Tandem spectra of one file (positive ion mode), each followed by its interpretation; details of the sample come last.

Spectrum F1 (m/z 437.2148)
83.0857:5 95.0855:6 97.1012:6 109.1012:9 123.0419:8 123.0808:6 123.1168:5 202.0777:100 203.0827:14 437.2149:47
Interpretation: Ranked ion formulas (unconfirmed): C21H34NaO8+ 0.25. By mass alone: 109.1012 C8H13+, 97.1012 C7H13+, 95.0855 C7H11+. Elutes at 699 s.

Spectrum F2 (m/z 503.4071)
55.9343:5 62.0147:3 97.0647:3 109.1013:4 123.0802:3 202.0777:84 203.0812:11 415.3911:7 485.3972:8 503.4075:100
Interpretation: Ranked ion formulas (unconfirmed): C30H56NaO4+ 0.16. By mass alone: 109.1013 C8H13+. Elutes at 707 s.

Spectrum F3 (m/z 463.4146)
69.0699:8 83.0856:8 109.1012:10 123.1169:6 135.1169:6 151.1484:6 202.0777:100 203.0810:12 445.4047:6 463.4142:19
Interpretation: Peaks explained: 123.1169 C9H15+, 109.1012 C8H13+, 83.0856 C6H11+, 69.0699 C5H9+. Tentative composition C30H55O3+. Elutes at 719 s.

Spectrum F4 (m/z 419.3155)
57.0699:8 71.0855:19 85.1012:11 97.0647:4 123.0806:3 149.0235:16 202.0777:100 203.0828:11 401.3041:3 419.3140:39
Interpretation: Tentative composition C26H43O4+. This spectrum alone may not be enough to confirm it. Elutes at 739 s.

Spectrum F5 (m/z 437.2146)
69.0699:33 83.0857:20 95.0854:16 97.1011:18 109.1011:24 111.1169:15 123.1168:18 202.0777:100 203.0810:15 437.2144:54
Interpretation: Ranked ion formulas (unconfirmed): C21H34NaO8+ 0.23. By mass alone: 109.1011 C8H13+, 83.0857 C6H11+, 69.0699 C5H9+. Elutes at 762 s.

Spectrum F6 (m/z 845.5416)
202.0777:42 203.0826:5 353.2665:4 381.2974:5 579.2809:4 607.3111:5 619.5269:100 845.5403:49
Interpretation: Probably SQDG 34:0, C43H82O12S, as [M+Na]+. Another ion of the same compound would help confirm this. Estimated probability 0.89. Elutes at 799 s.

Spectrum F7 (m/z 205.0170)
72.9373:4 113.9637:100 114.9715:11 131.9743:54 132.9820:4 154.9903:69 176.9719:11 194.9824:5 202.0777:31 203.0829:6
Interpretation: Probably not a sample metabolite as such: iron adduct ion, FeC7H9N4+. Estimated probability 0.83. Elutes at 855 s.

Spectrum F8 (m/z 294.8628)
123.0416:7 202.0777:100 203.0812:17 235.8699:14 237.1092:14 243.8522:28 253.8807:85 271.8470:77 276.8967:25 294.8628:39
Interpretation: Reads as inorganic or metal-containing ion. Estimated probability 0.80. Elutes at 857 s.

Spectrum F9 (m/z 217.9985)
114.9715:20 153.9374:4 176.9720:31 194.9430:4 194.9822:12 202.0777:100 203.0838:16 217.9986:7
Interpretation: Reads as metal adduct ion. Estimated probability 0.51. Elutes at 874 s.

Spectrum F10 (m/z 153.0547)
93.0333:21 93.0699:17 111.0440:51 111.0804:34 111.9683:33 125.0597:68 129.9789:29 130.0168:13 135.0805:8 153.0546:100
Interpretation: [M+H]+ of C8H8O3; a weak lead is Vanillin, COc1cc(C=O)ccc1O or something close to it. Likely class: Phenols. Estimated probability 0.52. Elutes at 903 s.
Ranked candidates for C8H8O3 [M+H]+: Vanillin, COc1cc(C=O)ccc1O, p=0.15 | Ortho-Vanillin, COc1cccc(C=O)c1O, p=0.09 | not listed, p=0.76

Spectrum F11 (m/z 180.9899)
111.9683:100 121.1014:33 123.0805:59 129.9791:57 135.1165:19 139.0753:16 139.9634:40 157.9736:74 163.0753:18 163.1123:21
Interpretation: Unknown. Elutes at 912 s.

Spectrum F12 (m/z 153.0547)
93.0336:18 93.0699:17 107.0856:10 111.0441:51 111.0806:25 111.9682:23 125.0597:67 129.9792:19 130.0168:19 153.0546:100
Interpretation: Main product ions: 125.0597 C7H9O2+, 111.0441 C6H7O2+, 93.0336 C6H5O+. [M+H]+ of C8H8O3; a weak lead is Vanillin, COc1cc(C=O)ccc1O or something close to it. Likely class: Phenols. Estimated probability 0.52. Elutes at 963 s.
Ranked candidates for C8H8O3 [M+H]+: Vanillin, COc1cc(C=O)ccc1O, p=0.15 | Ortho-Vanillin, COc1cccc(C=O)c1O, p=0.09 | not listed, p=0.76

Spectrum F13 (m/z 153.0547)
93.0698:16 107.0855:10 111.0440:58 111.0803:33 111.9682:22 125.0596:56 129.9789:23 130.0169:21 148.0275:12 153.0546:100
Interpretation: Peaks explained: 125.0596 C7H9O2+, 111.0440 C6H7O2+. [M+H]+ of C8H8O3; a weak lead is Vanillin, COc1cc(C=O)ccc1O or something close to it. Likely class: Phenols. Estimated probability 0.52. Elutes at 999 s.
Ranked candidates for C8H8O3 [M+H]+: Vanillin, COc1cc(C=O)ccc1O, p=0.15 | Ortho-Vanillin, COc1cccc(C=O)c1O, p=0.09 | not listed, p=0.76

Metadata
Instrument: Orbitrap Exploris 480
Run type: blank
Method: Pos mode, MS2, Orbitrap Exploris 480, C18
Data set: DOM Interlab Ring Trial LCMS - Lab 26
Keywords: LCMS, DOM, Algal, Interlab
